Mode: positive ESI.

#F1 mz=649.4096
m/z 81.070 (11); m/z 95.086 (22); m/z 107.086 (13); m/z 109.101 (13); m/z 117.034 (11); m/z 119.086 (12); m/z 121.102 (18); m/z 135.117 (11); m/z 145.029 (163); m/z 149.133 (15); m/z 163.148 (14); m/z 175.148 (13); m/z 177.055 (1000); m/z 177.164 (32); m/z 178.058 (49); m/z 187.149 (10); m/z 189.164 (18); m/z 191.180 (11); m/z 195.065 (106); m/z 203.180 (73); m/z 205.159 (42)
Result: Unassigned. Retention time: 6.9 min.

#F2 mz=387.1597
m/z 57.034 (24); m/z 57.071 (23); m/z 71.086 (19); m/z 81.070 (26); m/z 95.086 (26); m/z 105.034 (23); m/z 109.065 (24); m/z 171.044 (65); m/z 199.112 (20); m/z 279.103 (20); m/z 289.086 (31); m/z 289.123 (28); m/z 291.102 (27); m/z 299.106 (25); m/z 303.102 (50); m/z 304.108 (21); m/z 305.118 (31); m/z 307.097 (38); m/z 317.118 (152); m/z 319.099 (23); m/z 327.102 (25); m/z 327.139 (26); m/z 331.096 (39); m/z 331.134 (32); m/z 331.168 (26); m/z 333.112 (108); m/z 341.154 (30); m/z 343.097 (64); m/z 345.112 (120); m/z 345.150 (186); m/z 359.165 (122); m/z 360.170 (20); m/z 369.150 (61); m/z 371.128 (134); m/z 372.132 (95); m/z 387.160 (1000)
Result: By mass alone: 109.065 C7H9O+, 95.086 C7H11+, 81.070 C6H9+, 71.086 C5H11+. Retention time: 7.1 min.

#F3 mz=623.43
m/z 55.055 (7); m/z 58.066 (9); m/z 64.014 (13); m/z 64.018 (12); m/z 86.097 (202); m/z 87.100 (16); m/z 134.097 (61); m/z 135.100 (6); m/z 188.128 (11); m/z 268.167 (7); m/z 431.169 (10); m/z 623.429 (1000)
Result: By mass alone: 134.097 C9H12N+, 86.097 C5H12N+, 64.018 C4H2N+. Possible markers: 86.097 (leucine or isoleucine immonium). Retention time: 7.2 min.

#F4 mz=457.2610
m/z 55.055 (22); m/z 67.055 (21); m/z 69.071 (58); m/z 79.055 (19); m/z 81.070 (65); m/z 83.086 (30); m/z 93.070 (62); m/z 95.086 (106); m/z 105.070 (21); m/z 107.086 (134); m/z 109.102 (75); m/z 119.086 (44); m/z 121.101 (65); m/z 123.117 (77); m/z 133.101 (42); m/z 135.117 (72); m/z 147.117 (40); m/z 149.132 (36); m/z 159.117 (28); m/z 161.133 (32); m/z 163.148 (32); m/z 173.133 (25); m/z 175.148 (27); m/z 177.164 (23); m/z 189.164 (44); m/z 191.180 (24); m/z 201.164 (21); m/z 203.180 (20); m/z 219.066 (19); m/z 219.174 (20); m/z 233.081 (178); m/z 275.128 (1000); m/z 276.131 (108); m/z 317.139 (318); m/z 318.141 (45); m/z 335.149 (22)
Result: By mass alone: 135.117 C10H15+, 123.117 C9H15+, 121.101 C9H13+, 109.102 C8H13+, 107.086 C8H11+, 95.086 C7H11+, 93.070 C7H9+, 81.070 C6H9+, 69.071 C5H9+. Retention time: 7.2 min.

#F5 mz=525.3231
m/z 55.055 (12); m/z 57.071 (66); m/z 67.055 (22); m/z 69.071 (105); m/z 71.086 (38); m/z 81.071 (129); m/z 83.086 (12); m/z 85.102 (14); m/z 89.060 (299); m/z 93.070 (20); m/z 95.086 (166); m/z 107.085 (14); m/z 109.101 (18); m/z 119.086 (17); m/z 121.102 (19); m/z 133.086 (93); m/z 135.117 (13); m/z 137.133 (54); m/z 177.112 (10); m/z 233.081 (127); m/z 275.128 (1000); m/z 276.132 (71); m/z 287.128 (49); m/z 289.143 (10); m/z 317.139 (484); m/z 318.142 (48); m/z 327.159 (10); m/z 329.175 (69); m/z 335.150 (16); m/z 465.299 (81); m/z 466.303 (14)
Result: By mass alone: 137.133 C10H17+, 133.086 C6H13O3+, 95.086 C7H11+, 89.060 C4H9O2+, 81.071 C6H9+. Possible markers: 89.060 (polyethylene glycol unit). Retention time: 7.2 min.

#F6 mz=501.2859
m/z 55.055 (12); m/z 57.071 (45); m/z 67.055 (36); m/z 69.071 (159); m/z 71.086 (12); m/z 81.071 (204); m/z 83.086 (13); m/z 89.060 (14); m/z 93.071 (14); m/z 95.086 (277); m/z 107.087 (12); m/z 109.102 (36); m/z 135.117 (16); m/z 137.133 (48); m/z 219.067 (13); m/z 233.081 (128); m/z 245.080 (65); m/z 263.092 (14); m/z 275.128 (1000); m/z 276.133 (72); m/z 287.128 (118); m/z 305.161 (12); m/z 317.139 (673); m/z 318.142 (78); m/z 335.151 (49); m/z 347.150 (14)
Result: By mass alone: 95.086 C7H11+, 81.071 C6H9+. Retention time: 7.4 min.

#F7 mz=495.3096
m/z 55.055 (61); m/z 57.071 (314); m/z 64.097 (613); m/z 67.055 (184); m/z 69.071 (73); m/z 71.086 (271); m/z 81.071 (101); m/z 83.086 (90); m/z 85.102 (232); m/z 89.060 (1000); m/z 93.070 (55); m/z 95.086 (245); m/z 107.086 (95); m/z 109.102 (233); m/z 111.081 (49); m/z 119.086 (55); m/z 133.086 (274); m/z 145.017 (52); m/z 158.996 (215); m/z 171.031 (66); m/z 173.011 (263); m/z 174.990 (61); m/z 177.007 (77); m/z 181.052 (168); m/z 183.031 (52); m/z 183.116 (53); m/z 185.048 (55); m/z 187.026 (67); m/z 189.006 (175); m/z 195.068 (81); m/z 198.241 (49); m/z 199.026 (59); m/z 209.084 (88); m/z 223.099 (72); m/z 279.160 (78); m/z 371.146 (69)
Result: By mass alone: 133.086 C6H13O3+, 119.086 C9H11+, 109.102 C8H13+, 107.086 C8H11+, 95.086 C7H11+, 93.070 C7H9+, 89.060 C4H9O2+, 85.102 C6H13+, 83.086 C6H11+, 81.071 C6H9+, 71.086 C5H11+, 67.055 C5H7+. Possible markers: 133.086 (polyethylene glycol unit), 89.060 (polyethylene glycol unit). Retention time: 7.6 min.

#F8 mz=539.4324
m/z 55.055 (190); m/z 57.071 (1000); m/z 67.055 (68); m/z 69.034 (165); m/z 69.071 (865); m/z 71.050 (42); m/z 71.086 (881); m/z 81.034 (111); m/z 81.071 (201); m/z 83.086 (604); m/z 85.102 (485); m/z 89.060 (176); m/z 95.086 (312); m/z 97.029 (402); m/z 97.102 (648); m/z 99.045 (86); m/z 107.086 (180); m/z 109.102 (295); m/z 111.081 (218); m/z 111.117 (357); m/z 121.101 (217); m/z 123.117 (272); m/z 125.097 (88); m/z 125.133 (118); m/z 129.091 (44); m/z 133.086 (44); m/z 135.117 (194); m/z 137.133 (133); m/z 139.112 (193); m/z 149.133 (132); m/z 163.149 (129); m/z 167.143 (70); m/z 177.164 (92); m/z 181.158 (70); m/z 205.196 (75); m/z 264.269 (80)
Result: By mass alone: 167.143 C11H19O+, 163.149 C12H19+, 149.133 C11H17+, 139.112 C9H15O+, 137.133 C10H17+, 135.117 C10H15+, 125.133 C9H17+, 125.097 C8H13O+, 123.117 C9H15+, 121.101 C9H13+, 111.117 C8H15+, 111.081 C7H11O+, 109.102 C8H13+, 107.086 C8H11+, 99.045 C5H7O2+, 97.102 C7H13+, 97.029 C5H5O2+, 95.086 C7H11+, 89.060 C4H9O2+, 85.102 C6H13+, 83.086 C6H11+, 81.071 C6H9+, 81.034 C5H5O+, 71.086 C5H11+, 67.055 C5H7+. Possible markers: 89.060 (polyethylene glycol unit). Retention time: 7.8 min.

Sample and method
Organism: Euphorbiaceae
Acquired on: Q-Exactive Plus
Preparation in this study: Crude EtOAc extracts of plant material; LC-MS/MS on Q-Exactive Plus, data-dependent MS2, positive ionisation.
Material: plant crude extract
Extract: ethyl acetate
Setting: New Caledonia
Method: Q-Exactive Plus, ddMS2, positive mode
Data set: New Caledonian Euphorbiaceae part2
